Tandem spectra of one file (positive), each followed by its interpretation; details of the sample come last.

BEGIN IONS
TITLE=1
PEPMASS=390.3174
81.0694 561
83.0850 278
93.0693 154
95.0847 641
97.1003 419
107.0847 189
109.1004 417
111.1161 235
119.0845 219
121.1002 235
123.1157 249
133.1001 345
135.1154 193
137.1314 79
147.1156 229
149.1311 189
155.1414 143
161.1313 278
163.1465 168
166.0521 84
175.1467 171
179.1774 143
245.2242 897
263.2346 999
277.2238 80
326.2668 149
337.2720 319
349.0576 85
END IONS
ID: Likely the lipid MG 18:1;O (C21H40O5, [M+NH4]+). RT = 303 s.
Fragment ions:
- 81.0694: C6H9+
- 83.0850: C6H11+
- 93.0693: C7H9+
- 95.0847: C7H11+
- 97.1003: C7H13+
- 107.0847: C8H11+
- 109.1004: C8H13+
- 111.1161: C8H15+
- 119.0845: C9H11+
- 121.1002: C9H13+
- 123.1157: C9H15+
- 133.1001: C10H13+
- 135.1154: C10H15+
- 137.1314: C10H17+
- 147.1156: C11H15+
- 149.1311: C11H17+
- 155.1414: C10H19O+
- 161.1313: C12H17+
- 163.1465: C12H19+
- 175.1467: C13H19+
- 179.1774: C13H23+
- 245.2242: C18H29+
- 263.2346: C18H31O+
- 326.2668: C19H36NO3+ (C2H8O2 lost)

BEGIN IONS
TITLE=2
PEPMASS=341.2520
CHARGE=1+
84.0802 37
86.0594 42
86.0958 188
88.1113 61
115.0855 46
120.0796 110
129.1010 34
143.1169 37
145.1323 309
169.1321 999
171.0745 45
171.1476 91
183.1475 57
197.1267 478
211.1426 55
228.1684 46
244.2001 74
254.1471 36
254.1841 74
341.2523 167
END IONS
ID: Ion C17H33N4O3+, likely [M+H]+ of C17H32N4O3; structure open. RT = 125 s.
Fragment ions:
- 86.0594: C4H8NO+
- 86.0958: C5H12N+
- 88.1113: C5H14N+
- 115.0855: C5H11N2O+
- 120.0796: C8H10N+
- 145.1323: C7H17N2O+
- 169.1321: C9H17N2O+
- 171.0745: C7H11N2O3+
- 171.1476: C9H19N2O+
- 183.1475: C10H19N2O+
- 197.1267: C10H17N2O2+
- 211.1426: C11H19N2O2+
- 228.1684: C11H22N3O2+
- 244.2001: C12H26N3O2+ (C5H7NO lost)
- 254.1841: C13H24N3O2+ (C4H9NO lost)
- 341.2523: C17H33N4O3+ precursor

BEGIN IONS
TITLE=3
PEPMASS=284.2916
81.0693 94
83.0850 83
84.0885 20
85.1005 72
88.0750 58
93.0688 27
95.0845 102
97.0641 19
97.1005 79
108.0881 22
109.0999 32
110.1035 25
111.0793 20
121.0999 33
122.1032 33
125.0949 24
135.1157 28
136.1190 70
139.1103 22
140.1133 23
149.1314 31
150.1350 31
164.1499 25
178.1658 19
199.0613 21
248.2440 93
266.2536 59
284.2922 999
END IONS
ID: Ion C18H38NO+, likely [M+H]+ of C18H37NO; structure open. RT = 408 s.
Fragment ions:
- 81.0693: C6H9+
- 83.0850: C6H11+
- 85.1005: C6H13+
- 88.0750: C4H10NO+
- 93.0688: C7H9+
- 95.0845: C7H11+
- 97.0641: C6H9O+
- 97.1005: C7H13+
- 109.0999: C8H13+
- 111.0793: C7H11O+
- 121.0999: C9H13+
- 125.0949: C8H13O+
- 135.1157: C10H15+
- 139.1103: C9H15O+
- 149.1314: C11H17+
- 284.2922: C18H38NO+ precursor

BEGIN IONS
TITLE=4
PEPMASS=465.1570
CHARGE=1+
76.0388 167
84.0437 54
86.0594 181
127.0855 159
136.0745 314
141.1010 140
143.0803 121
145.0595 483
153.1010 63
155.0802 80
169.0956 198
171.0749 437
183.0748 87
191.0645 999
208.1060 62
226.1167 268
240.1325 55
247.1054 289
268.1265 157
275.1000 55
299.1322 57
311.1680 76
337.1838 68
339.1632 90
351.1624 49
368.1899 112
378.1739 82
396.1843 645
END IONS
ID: Tentative composition C20H25N4O9+. RT = 47 s.
Fragment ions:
- 76.0388: C2H6NO2+
- 84.0437: C4H6NO+
- 86.0594: C4H8NO+
- 127.0855: C6H11N2O+
- 136.0745: C8H10NO+
- 141.1010: C7H13N2O+
- 143.0803: C6H11N2O2+
- 145.0595: C5H9N2O3+
- 153.1010: C8H13N2O+
- 155.0802: C7H11N2O2+
- 169.0956: C8H13N2O2+
- 171.0749: C7H11N2O3+
- 183.0748: C8H11N2O3+
- 191.0645: C6H11N2O5+
- 208.1060: C10H14N3O2+
- 226.1167: C10H16N3O3+
- 240.1325: C11H18N3O3+
- 247.1054: C13H15N2O3+
- 268.1265: C12H18N3O4+
- 275.1000: C14H15N2O4+
- 299.1322: C12H19N4O5+
- 351.1624: C16H23N4O5+

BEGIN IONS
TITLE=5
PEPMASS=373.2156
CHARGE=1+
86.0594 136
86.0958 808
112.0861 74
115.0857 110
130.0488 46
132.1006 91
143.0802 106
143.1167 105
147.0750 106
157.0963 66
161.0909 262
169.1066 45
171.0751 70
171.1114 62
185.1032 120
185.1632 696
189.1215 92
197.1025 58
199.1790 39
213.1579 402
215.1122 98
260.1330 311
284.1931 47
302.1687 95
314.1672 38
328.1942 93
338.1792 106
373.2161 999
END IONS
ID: Candidate ion formulas, none certain: C15H29N6O5+ 0.84. If right, neutral C15H28N6O5, [M+H]+. Assuming C15H29N6O5+: main product ions: 338.1792 C15H24N5O4+, 328.1942 C14H26N5O4+, 302.1687 C13H24N3O5+, 260.1330 C9H18N5O4+, 215.1122 C8H15N4O3+, 213.1579 C11H21N2O2+, 199.1790 C11H23N2O+, 197.1025 C8H13N4O2+, 189.1215 C8H17N2O3+, 185.1632 C10H21N2O+, 171.1114 C8H15N2O2+, 171.0751 C7H11N2O3+, 169.1066 C7H13N4O+, 161.0909 C6H13N2O3+, 157.0963 C7H13N2O2+, 147.0750 C5H11N2O3+, 143.1167 C7H15N2O+, 143.0802 C6H11N2O2+, 132.1006 C6H14NO2+, 130.0488 C5H8NO3+, 115.0857 C5H11N2O+, 112.0861 C5H10N3+, 86.0958 C5H12N+, 86.0594 C4H8NO+. Neutral losses: H2O + NH3 to 338.1792, CH3NO to 328.1942. RT = 71 s

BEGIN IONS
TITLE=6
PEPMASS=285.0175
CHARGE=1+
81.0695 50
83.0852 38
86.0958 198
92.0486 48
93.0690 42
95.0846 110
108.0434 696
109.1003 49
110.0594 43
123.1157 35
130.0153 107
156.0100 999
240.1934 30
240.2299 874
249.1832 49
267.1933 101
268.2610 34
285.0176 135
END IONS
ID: Low-mass fragments fit 108.0434 C6H6NO+. RT = 242 s

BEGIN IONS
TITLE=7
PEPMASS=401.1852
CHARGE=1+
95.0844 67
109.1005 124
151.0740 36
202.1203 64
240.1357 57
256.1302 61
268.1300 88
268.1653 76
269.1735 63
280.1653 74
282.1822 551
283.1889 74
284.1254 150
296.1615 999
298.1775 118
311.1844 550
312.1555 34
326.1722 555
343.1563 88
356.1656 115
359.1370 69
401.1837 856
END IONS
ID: Candidate ion formulas, none certain: C22H29N2O3S+ 0.67. If right, neutral C22H28N2O3S, [M+H]+. Assuming C22H29N2O3S+: assigned ions: 356.1656 C21H26NO2S+, 326.1722 C20H24NO3+, 298.1775 C19H24NO2+, 296.1615 C19H22NO2+, 284.1254 C17H18NO3+, 282.1822 C19H24NO+, 268.1300 C17H18NO2+, 256.1302 C16H18NO2+, 240.1357 C16H18NO+, 202.1203 C13H16NO+, 109.1005 C8H13+, 95.0844 C7H11+. Neutral losses: CH3NO to 356.1656. RT = 286 s

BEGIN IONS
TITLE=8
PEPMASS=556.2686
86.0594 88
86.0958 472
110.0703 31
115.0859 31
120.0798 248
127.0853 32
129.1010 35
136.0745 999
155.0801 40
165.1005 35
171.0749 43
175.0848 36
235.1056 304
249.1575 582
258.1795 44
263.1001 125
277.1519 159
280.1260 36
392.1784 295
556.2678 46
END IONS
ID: Low-mass fragments fit 136.0745 C8H10NO+, 120.0798 C8H10N+, 86.0958 C5H12N+, 86.0594 C4H8NO+. RT = 136 s

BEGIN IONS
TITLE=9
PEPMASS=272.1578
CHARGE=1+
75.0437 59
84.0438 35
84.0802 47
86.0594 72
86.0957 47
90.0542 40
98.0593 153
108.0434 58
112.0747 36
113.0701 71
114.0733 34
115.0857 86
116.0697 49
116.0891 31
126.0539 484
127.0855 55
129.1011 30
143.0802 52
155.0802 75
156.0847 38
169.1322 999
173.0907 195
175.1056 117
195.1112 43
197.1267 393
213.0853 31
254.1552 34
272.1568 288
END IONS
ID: Ion C12H22N3O4+, likely [M+H]+ of C12H21N3O4; structure open. This scan alone may not settle the call. RT = 25 s.
Fragment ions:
- 75.0437: C3H7O2+
- 84.0802: C5H10N+
- 86.0594: C4H8NO+
- 86.0957: C5H12N+
- 90.0542: C3H8NO2+
- 98.0593: C5H8NO+
- 108.0434: C6H6NO+
- 113.0701: C5H9N2O+
- 115.0857: C5H11N2O+
- 116.0697: C5H10NO2+
- 126.0539: C6H8NO2+
- 127.0855: C6H11N2O+
- 143.0802: C6H11N2O2+
- 155.0802: C7H11N2O2+
- 169.1322: C9H17N2O+
- 173.0907: C7H13N2O3+ (C5H9NO lost)
- 175.1056: C7H15N2O3+ (C5H7NO lost)
- 195.1112: C10H15N2O2+ (C2H7NO2 lost)
- 197.1267: C10H17N2O2+ (C2H5NO2 lost)
- 272.1568: C12H22N3O4+ precursor
Ranked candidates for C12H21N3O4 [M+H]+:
- Val-Gly-Pro, CC(C)C(N)C(=O)NCC(=O)N1CCCC1C(=O)O, p=21%
- something else, p=79%

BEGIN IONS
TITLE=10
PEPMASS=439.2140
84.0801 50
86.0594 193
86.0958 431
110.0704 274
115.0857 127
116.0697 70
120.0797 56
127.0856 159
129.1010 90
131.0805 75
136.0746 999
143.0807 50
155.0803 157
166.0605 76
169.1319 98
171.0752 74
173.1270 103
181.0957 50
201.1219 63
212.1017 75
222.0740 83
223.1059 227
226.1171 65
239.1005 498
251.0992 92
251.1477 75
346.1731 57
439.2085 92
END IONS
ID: Candidate ion formulas, none certain: C20H31N4O7+ 0.16. Low-mass fragments fit 173.1270 C8H17N2O2+, 171.0752 C7H11N2O3+, 169.1319 C9H17N2O+, 155.0803 C7H11N2O2+, 136.0746 C8H10NO+, 131.0805 C5H11N2O2+, 129.1010 C6H13N2O+, 127.0856 C6H11N2O+, 120.0797 C8H10N+, 116.0697 C5H10NO2+, 115.0857 C5H11N2O+, 110.0704 C5H8N3+, 86.0958 C5H12N+, 86.0594 C4H8NO+, 84.0801 C5H10N+. RT = 93 s

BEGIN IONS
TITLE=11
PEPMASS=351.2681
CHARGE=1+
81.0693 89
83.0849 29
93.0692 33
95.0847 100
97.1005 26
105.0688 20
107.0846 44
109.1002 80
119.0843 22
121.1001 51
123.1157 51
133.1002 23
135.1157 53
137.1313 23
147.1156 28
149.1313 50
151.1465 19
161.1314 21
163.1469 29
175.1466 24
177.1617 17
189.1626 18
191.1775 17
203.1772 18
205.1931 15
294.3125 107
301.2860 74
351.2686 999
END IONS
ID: Low-mass fragments fit 163.1469 C12H19+, 161.1314 C12H17+, 151.1465 C11H19+, 149.1313 C11H17+, 147.1156 C11H15+, 137.1313 C10H17+, 135.1157 C10H15+, 133.1002 C10H13+, 123.1157 C9H15+, 121.1001 C9H13+, 119.0843 C9H11+, 109.1002 C8H13+, 107.0846 C8H11+, 105.0688 C8H9+, 97.1005 C7H13+, 95.0847 C7H11+, 93.0692 C7H9+, 83.0849 C6H11+, 81.0693 C6H9+. RT = 406 s

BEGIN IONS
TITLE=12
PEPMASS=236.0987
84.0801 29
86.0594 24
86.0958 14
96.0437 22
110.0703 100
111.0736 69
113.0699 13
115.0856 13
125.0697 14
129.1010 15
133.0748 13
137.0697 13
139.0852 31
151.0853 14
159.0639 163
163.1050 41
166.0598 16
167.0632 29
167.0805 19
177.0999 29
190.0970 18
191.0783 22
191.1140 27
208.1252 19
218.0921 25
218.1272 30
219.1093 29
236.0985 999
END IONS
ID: Tentative composition C9H15N3NaO3+. Another ion of the same compound would help confirm this. RT = 26 s.
Fragment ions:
- 84.0801: C5H10N+
- 86.0594: C4H8NO+
- 86.0958: C5H12N+
- 96.0437: C5H6NO+
- 110.0703: C5H8N3+
- 113.0699: C5H9N2O+
- 115.0856: C5H11N2O+
- 125.0697: C6H9N2O+
- 129.1010: C6H13N2O+
- 133.0748: C8H9N2+
- 137.0697: C7H9N2O+ (C2H6NNaO2 lost)
- 139.0852: C7H11N2O+ (C2H4NNaO2 lost)
- 151.0853: C8H11N2O+ (CH4NNaO2 lost)
- 159.0639: C8H10NNaO+•
- 166.0598: C7H8N3O2+ (C2H7NaO lost)
- 167.0805: C8H11N2O2+ (CH4NNaO lost)
- 191.0783: C8H12N2NaO2+ (CH3NO lost)
- 236.0985: C9H15N3NaO3+ precursor

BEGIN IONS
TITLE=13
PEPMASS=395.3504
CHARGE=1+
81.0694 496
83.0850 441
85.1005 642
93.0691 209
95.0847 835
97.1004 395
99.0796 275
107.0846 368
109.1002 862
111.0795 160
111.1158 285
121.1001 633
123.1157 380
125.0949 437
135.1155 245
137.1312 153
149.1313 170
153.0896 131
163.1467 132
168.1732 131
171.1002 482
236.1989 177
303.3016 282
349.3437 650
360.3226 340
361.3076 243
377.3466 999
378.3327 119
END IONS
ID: Low-mass fragments fit 171.1002 C9H15O3+, 168.1732 C11H22N+, 163.1467 C12H19+, 153.0896 C9H13O2+, 149.1313 C11H17+, 137.1312 C10H17+, 135.1155 C10H15+, 125.0949 C8H13O+, 123.1157 C9H15+, 121.1001 C9H13+, 111.1158 C8H15+, 111.0795 C7H11O+, 109.1002 C8H13+, 107.0846 C8H11+, 99.0796 C6H11O+, 97.1004 C7H13+, 95.0847 C7H11+, 93.0691 C7H9+, 85.1005 C6H13+, 83.0850 C6H11+, 81.0694 C6H9+. RT = 439 s

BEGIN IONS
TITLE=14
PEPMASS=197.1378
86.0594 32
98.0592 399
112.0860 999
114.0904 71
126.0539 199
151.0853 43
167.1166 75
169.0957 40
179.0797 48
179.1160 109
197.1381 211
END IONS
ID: Ion C9H17N4O+, likely [M+H]+ of C9H16N4O; structure open. RT = 26 s.
Fragment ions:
- 98.0592: C5H8NO+ (C4H9N3 lost)
- 112.0860: C5H10N3+ (C4H7NO lost)
- 151.0853: C8H11N2O+ (CH6N2 lost)
- 197.1381: C9H17N4O+ precursor

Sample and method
Organism: Homo sapiens
Instrument: Q Exactive
Sample: extract: methanol-water (1:1); method: C18 reverse phase, ESI positive, Q Exactive; clinical group: no disease reported; material: tooth powder
Project: phase2 1000 teeth
